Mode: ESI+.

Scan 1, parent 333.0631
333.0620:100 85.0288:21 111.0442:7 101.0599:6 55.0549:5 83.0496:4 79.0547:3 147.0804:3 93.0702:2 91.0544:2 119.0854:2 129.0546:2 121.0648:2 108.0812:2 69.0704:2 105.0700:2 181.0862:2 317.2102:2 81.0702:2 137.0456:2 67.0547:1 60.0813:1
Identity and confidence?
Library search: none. Ranked ion formulas (unconfirmed): C13H17O8S+ 0.14. Fragments with one fitting formula: 119.0854 C9H11+, 111.0442 C6H7O2+, 108.0812 C7H10N+, 105.0700 C8H9+, 101.0599 C5H9O2+, 93.0702 C7H9+, 91.0544 C7H7+, 85.0288 C4H5O2+, 83.0496 C5H7O+, 81.0702 C6H9+, 79.0547 C6H7+, 69.0704 C5H9+, 67.0547 C5H7+, 60.0813 C3H10N+, 55.0549 C4H7+. Often a marker: 85.0288 (the acylcarnitine marker); isomers are possible. tR 2.5 min.

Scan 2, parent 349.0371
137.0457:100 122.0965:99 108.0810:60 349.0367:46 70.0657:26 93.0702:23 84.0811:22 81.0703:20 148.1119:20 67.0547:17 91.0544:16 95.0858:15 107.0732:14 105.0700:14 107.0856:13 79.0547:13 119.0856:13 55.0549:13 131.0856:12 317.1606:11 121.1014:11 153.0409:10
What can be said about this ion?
Likely Sulfadimethoxine, COc1cc(NS(=O)(=O)c2ccc(N)cc2)nc(OC)n1 (C12H14N4O4S, [M+K]+). This scan alone may not settle the call. tR 2.5 min.
Candidates for C12H14N4O4S [M+K]+, with the chance of each: Sulfadimethoxine, COc1cc(NS(=O)(=O)c2ccc(N)cc2)nc(OC)n1 (75%); something else (25%)
Peak assignments: m/z 349.0367 precursor; m/z 153.0409 C5H5N4O2+; m/z 148.1119 C10H14N+; m/z 137.0457 C5H5N4O+; m/z 131.0856 C10H11+; m/z 122.0965 C8H12N+; m/z 121.1014 C9H13+; m/z 119.0856 C9H11+; m/z 108.0810 C7H10N+; m/z 107.0856 C8H11+; m/z 107.0732 C7H9N+•; m/z 105.0700 C8H9+; m/z 95.0858 C7H11+; m/z 93.0702 C7H9+; m/z 91.0544 C7H7+; m/z 84.0811 C5H10N+; m/z 81.0703 C6H9+; m/z 79.0547 C6H7+; m/z 70.0657 C4H8N+; m/z 67.0547 C5H7+; m/z 55.0549 C4H7+

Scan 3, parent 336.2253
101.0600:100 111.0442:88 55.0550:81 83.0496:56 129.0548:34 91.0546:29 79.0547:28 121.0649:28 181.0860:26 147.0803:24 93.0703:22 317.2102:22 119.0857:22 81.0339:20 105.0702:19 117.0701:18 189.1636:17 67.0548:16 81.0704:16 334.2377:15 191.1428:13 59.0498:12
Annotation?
Ion formula C20H31O4+; adduct and structure open. The selected precursor is its M+1 isotope peak. tR 2.5 min.

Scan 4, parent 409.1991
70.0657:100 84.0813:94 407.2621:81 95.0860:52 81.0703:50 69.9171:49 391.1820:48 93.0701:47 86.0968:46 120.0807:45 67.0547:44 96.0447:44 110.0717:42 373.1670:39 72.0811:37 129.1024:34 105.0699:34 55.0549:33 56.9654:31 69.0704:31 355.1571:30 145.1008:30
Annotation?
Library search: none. No confident formula. Fragments with one fitting formula: 145.1008 C11H13+, 120.0807 C8H10N+, 110.0717 C5H8N3+, 105.0699 C8H9+, 96.0447 C5H6NO+, 95.0860 C7H11+, 93.0701 C7H9+, 86.0968 C5H12N+, 84.0813 C5H10N+, 81.0703 C6H9+, 72.0811 C4H10N+, 70.0657 C4H8N+, 69.0704 C5H9+, 67.0547 C5H7+, 55.0549 C4H7+. Often a marker: 120.0807 (phenylalanine immonium), 110.0717 (histidine immonium), 84.0813 (lysine or pipecolate immonium); isomers are possible. tR 2.5 min.

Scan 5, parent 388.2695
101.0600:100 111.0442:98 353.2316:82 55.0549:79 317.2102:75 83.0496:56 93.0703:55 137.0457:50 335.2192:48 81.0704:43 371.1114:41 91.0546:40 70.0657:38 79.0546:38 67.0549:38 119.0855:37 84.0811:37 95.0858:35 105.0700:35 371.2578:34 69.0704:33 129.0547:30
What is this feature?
Tentative composition C20H38NO6+. tR 2.5 min.
Peak assignments: m/z 353.2316 C20H33O5+ (loss of H2O + NH3); m/z 137.0457 C4H9O5+; m/z 129.0547 C6H9O3+; m/z 119.0855 C9H11+; m/z 111.0442 C6H7O2+; m/z 105.0700 C8H9+; m/z 101.0600 C5H9O2+; m/z 95.0858 C7H11+; m/z 93.0703 C7H9+; m/z 91.0546 C7H7+; m/z 83.0496 C5H7O+; m/z 81.0704 C6H9+; m/z 79.0546 C6H7+; m/z 69.0704 C5H9+; m/z 67.0549 C5H7+; m/z 55.0549 C4H7+

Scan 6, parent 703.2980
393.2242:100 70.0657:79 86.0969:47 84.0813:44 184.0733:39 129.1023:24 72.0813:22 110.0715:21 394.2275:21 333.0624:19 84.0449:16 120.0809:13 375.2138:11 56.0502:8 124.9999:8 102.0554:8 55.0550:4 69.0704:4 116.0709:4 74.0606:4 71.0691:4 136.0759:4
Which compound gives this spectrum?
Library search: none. No confident formula. Fragments with one fitting formula: 120.0809 C8H10N+, 110.0715 C5H8N3+, 102.0554 C4H8NO2+, 86.0969 C5H12N+, 84.0813 C5H10N+, 84.0449 C4H6NO+, 72.0813 C4H10N+, 70.0657 C4H8N+, 56.0502 C3H6N+. Often a marker: 110.0715 (histidine immonium), 84.0813 (lysine or pipecolate immonium), 84.0449 (glutamate or glutamine fragment); isomers are possible. tR 2.5 min.

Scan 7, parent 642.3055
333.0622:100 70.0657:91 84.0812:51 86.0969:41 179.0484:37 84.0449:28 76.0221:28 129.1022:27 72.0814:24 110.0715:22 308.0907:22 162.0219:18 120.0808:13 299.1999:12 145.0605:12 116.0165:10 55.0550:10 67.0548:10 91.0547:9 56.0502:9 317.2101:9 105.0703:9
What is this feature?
[M+H]+ of C30H47N3O10S; a weak lead is prostaglandin A2-S-(R)-glutathione, CCCCCC(O)C=CC1C(SCC(NC(=O)CCC(N)C(=O)O)C(=O)NCC(=O)O)CC(=O)C1CC=CCCCC(=O)O or something close to it. tR 2.5 min.
Candidates for C30H47N3O10S [M+H]+, with the chance of each: prostaglandin J2-S-(S)-glutathione, CCCCCC(O)C=CC1C(=O)CC(SCC(NC(=O)CCC(N)C(=O)O)C(=O)NCC(=O)O)C1CC=CCCCC(=O)O (18%); prostaglandin A2-S-(R)-glutathione, CCCCCC(O)C=CC1C(SCC(NC(=O)CCC(N)C(=O)O)C(=O)NCC(=O)O)CC(=O)C1CC=CCCCC(=O)O (15%); something else (67%)
Peak assignments: m/z 308.0907 C10H18N3O6S+; m/z 179.0484 C5H11N2O3S+; m/z 162.0219 C5H8NO3S+; m/z 145.0605 C5H9N2O3+; m/z 129.1022 C6H13N2O+; m/z 120.0808 C8H10N+; m/z 116.0165 C4H6NOS+; m/z 110.0715 C5H8N3+; m/z 105.0703 C8H9+; m/z 91.0547 C7H7+; m/z 86.0969 C5H12N+; m/z 84.0812 C5H10N+; m/z 84.0449 C4H6NO+; m/z 76.0221 C2H6NS+; m/z 72.0814 C4H10N+; m/z 70.0657 C4H8N+; m/z 67.0548 C5H7+; m/z 56.0502 C3H6N+; m/z 55.0550 C4H7+

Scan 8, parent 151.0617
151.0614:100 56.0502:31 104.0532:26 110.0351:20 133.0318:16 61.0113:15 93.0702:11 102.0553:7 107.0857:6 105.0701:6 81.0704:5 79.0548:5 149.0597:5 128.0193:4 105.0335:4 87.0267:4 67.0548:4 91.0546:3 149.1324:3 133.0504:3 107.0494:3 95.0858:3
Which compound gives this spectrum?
Ion formula C6H7N4O+; adduct and structure open. tR 2.5 min.

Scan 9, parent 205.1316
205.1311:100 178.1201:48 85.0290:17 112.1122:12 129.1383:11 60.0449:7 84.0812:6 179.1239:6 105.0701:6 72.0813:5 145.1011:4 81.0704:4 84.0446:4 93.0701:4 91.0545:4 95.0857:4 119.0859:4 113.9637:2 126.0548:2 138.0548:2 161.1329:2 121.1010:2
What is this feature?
Ion formula C10H18N2NaO+; adduct and structure open. This scan alone may not settle the call. tR 2.5 min.
Peak assignments: m/z 205.1311 precursor; m/z 178.1201 C9H17NNaO+ (loss of HCN); m/z 129.1383 C7H17N2+ (loss of C3HNaO); m/z 121.1010 C9H13+ (loss of CH5N2NaO); m/z 119.0859 C9H11+ (loss of CH7N2NaO); m/z 112.1122 C7H14N+ (loss of C3H4NNaO); m/z 105.0701 C8H9+; m/z 95.0857 C7H11+; m/z 93.0701 C7H9+; m/z 91.0545 C7H7+; m/z 84.0812 C5H10N+; m/z 84.0446 C4H6NO+; m/z 81.0704 C6H9+; m/z 72.0813 C4H10N+; m/z 60.0449 C2H6NO+

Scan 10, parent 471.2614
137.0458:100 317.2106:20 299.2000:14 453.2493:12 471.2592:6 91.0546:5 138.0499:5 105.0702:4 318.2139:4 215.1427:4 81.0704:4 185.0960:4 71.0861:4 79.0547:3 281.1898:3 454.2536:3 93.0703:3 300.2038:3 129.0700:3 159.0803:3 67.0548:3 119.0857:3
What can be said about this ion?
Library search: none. Ranked ion formulas (unconfirmed): C25H35N4O5+ 0.23. Fragments with one fitting formula: 91.0546 C7H7+. tR 2.6 min.

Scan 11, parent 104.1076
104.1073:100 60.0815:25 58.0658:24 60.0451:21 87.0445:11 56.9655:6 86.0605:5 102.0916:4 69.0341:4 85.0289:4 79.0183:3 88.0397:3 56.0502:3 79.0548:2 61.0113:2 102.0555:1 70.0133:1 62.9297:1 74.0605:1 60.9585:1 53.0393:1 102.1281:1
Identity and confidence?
Tentative composition C5H14NO+. tR 2.6 min.
Peak assignments: m/z 104.1073 precursor; m/z 74.0605 C3H8NO+ (loss of C2H6); m/z 60.0815 C3H10N+ (loss of C2H4O); m/z 60.0451 C2H6NO+ (loss of C3H8); m/z 58.0658 C3H8N+ (loss of C2H6O); m/z 56.0502 C3H6N+ (loss of C2H8O); m/z 53.0393 C4H5+ (loss of CH9NO)

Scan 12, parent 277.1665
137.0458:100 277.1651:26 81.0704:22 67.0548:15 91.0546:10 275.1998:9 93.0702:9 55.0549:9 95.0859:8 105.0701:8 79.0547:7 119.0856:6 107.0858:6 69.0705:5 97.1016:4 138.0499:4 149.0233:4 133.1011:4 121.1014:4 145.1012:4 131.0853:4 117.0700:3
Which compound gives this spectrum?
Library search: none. Ranked ion formulas (unconfirmed): C14H21N4O2+ 0.28. Fragments with one fitting formula: 119.0856 C9H11+, 107.0858 C8H11+, 105.0701 C8H9+, 95.0859 C7H11+, 93.0702 C7H9+, 91.0546 C7H7+, 81.0704 C6H9+, 79.0547 C6H7+, 69.0705 C5H9+, 67.0548 C5H7+, 55.0549 C4H7+. tR 2.6 min.

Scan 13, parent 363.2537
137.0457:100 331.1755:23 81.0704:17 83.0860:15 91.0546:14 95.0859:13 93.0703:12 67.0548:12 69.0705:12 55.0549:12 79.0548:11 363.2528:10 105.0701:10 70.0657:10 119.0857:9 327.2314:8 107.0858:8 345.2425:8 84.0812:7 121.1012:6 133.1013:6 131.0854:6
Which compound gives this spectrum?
Ion formula C22H35O4+; adduct and structure open. tR 2.6 min.
Peak assignments: m/z 363.2528 precursor; m/z 345.2425 C22H33O3+ (loss of H2O); m/z 327.2314 C22H31O2+ (loss of 2 H2O); m/z 133.1013 C10H13+; m/z 131.0854 C10H11+; m/z 121.1012 C9H13+; m/z 119.0857 C9H11+; m/z 107.0858 C8H11+; m/z 105.0701 C8H9+; m/z 95.0859 C7H11+; m/z 93.0703 C7H9+; m/z 91.0546 C7H7+; m/z 83.0860 C6H11+; m/z 81.0704 C6H9+; m/z 79.0548 C6H7+; m/z 69.0705 C5H9+; m/z 67.0548 C5H7+; m/z 55.0549 C4H7+

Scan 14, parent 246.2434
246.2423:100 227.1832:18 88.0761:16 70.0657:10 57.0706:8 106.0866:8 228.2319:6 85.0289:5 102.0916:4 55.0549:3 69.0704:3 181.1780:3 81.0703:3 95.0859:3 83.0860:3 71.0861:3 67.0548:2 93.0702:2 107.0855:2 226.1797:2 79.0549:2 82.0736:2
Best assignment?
Ion formula C14H32NO2+; adduct and structure open. tR 2.6 min.
Peak assignments: m/z 246.2423 precursor; m/z 228.2319 C14H30NO+ (loss of H2O); m/z 107.0855 C8H11+; m/z 95.0859 C7H11+; m/z 93.0702 C7H9+; m/z 83.0860 C6H11+; m/z 81.0703 C6H9+; m/z 79.0549 C6H7+; m/z 71.0861 C5H11+; m/z 69.0704 C5H9+; m/z 67.0548 C5H7+; m/z 57.0706 C4H9+; m/z 55.0549 C4H7+

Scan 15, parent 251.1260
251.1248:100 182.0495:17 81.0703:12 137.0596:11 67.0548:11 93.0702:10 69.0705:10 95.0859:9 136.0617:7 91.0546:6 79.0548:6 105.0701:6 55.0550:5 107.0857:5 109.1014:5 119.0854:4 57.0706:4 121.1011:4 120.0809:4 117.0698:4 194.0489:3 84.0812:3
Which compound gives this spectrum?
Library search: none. No confident formula. Fragments with one fitting formula: 121.1011 C9H13+, 120.0809 C8H10N+, 119.0854 C9H11+, 117.0698 C9H9+, 109.1014 C8H13+, 107.0857 C8H11+, 105.0701 C8H9+, 95.0859 C7H11+, 93.0702 C7H9+, 84.0812 C5H10N+, 81.0703 C6H9+, 79.0548 C6H7+, 69.0705 C5H9+, 67.0548 C5H7+, 57.0706 C4H9+, 55.0550 C4H7+. Often a marker: 120.0809 (phenylalanine immonium), 84.0812 (lysine or pipecolate immonium); isomers are possible. tR 2.6 min.

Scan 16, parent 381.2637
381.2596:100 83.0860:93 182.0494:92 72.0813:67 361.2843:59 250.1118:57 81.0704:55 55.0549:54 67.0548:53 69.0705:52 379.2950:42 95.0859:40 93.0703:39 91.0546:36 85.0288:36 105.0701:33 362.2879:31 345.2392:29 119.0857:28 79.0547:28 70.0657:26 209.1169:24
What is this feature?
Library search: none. No confident formula. Fragments with one fitting formula: 119.0857 C9H11+, 105.0701 C8H9+, 95.0859 C7H11+, 93.0703 C7H9+, 91.0546 C7H7+, 85.0288 C4H5O2+, 83.0860 C6H11+, 81.0704 C6H9+, 79.0547 C6H7+, 72.0813 C4H10N+, 70.0657 C4H8N+, 69.0705 C5H9+, 67.0548 C5H7+, 55.0549 C4H7+. Often a marker: 91.0546 (benzyl or tropylium), 70.0657 (proline immonium); isomers are possible. tR 2.6 min.

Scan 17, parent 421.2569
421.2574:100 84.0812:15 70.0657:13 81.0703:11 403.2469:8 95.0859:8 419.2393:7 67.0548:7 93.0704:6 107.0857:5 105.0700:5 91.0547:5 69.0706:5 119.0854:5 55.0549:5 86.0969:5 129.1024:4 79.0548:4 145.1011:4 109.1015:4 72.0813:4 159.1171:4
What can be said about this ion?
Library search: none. Ranked ion formulas (unconfirmed): C20H33N6O4+ 0.17. Mass differences fit H2O to 403.2469. Fragments with one fitting formula: 159.1171 C12H15+, 145.1011 C11H13+, 129.1024 C6H13N2O+, 119.0854 C9H11+, 109.1015 C8H13+, 107.0857 C8H11+, 105.0700 C8H9+, 95.0859 C7H11+, 93.0704 C7H9+, 91.0547 C7H7+, 86.0969 C5H12N+, 84.0812 C5H10N+, 81.0703 C6H9+, 79.0548 C6H7+, 72.0813 C4H10N+, 70.0657 C4H8N+, 69.0706 C5H9+, 67.0548 C5H7+, 55.0549 C4H7+. Often a marker: 91.0547 (benzyl or tropylium), 86.0969 (leucine or isoleucine immonium), 84.0812 (lysine or pipecolate immonium); isomers are possible. tR 2.6 min.

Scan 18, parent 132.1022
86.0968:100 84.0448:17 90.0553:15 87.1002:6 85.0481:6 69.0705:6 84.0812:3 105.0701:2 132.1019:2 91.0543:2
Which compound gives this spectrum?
[M+H]+ of C6H13NO2; a weak lead is Leucine, CC(C)CC(N)C(=O)O or something close to it. Class: Carboxylic acids and derivatives. tR 2.6 min.
Candidates for C6H13NO2 [M+H]+, with the chance of each: Leucine, CC(C)CC(N)C(=O)O (65%); Isoleucine, CCC(C)C(N)C(=O)O (5%); something else (30%)
Peak assignments: m/z 132.1019 precursor; m/z 90.0553 C3H8NO2+ (loss of C3H6); m/z 86.0968 C5H12N+ (loss of CH2O2); m/z 84.0448 C4H6NO+ (loss of C2H8O); m/z 69.0705 C5H9+ (loss of CH5NO2)

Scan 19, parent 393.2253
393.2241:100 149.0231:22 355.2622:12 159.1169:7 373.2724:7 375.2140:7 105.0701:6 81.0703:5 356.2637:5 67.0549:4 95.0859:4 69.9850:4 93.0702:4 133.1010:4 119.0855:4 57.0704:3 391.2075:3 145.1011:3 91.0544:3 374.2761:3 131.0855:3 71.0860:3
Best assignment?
Tentative composition C20H34NaO6+. Another ion of the same compound would help confirm this. tR 2.7 min.
Peak assignments: m/z 393.2241 precursor; m/z 375.2140 C20H32NaO5+ (loss of H2O); m/z 159.1169 C12H15+; m/z 149.0231 C8H5O3+; m/z 145.1011 C11H13+; m/z 133.1010 C10H13+; m/z 131.0855 C10H11+; m/z 119.0855 C9H11+; m/z 105.0701 C8H9+; m/z 95.0859 C7H11+; m/z 93.0702 C7H9+; m/z 91.0544 C7H7+; m/z 81.0703 C6H9+; m/z 71.0860 C5H11+; m/z 67.0549 C5H7+; m/z 57.0704 C4H9+

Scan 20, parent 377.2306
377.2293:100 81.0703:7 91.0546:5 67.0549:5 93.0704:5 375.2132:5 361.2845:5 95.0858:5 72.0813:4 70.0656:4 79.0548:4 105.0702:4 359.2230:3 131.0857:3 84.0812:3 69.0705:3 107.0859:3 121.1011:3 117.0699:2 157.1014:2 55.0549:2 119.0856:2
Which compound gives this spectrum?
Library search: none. No confident formula. Fragments with one fitting formula: 157.1014 C12H13+, 131.0857 C10H11+, 121.1011 C9H13+, 119.0856 C9H11+, 117.0699 C9H9+, 107.0859 C8H11+, 105.0702 C8H9+, 95.0858 C7H11+, 93.0704 C7H9+, 91.0546 C7H7+, 84.0812 C5H10N+, 81.0703 C6H9+, 79.0548 C6H7+, 72.0813 C4H10N+, 70.0656 C4H8N+, 69.0705 C5H9+, 67.0549 C5H7+, 55.0549 C4H7+. Often a marker: 91.0546 (benzyl or tropylium), 84.0812 (lysine or pipecolate immonium), 70.0656 (proline immonium); isomers are possible. tR 2.7 min.

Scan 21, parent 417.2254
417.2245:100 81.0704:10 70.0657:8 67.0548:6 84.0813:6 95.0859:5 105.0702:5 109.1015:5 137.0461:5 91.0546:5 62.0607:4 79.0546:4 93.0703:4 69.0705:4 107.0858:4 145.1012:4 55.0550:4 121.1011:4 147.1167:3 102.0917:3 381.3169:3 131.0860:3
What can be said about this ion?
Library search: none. Ranked ion formulas (unconfirmed): C20H29N6O4+ 0.28. Fragments with one fitting formula: 147.1167 C11H15+, 145.1012 C11H13+, 137.0461 C5H5N4O+, 131.0860 C10H11+, 121.1011 C9H13+, 109.1015 C8H13+, 107.0858 C8H11+, 105.0702 C8H9+, 102.0917 C5H12NO+, 95.0859 C7H11+, 93.0703 C7H9+, 91.0546 C7H7+, 84.0813 C5H10N+, 81.0704 C6H9+, 79.0546 C6H7+, 70.0657 C4H8N+, 69.0705 C5H9+, 67.0548 C5H7+, 62.0607 C2H8NO+, 55.0550 C4H7+. Often a marker: 91.0546 (benzyl or tropylium), 84.0813 (lysine or pipecolate immonium), 70.0657 (proline immonium); isomers are possible. tR 2.7 min.

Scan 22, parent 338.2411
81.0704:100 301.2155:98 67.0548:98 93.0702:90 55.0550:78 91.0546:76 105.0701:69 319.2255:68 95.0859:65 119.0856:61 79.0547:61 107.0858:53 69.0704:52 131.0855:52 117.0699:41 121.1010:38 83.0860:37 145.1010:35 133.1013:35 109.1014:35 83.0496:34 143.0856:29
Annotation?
Likely formula C20H32O4 ([M+H]+, ion C20H33O4+). The selected precursor is its M+1 isotope peak. tR 2.7 min.

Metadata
Source: Mus musculus
Mass spectrometer: Q Exactive Plus
Intestine segment position: C
Health: acute Chagas disease (T. cruzi infected)
Material: large intestine tissue
Treatment: vehicle
Time: 10 days of treatment
Title: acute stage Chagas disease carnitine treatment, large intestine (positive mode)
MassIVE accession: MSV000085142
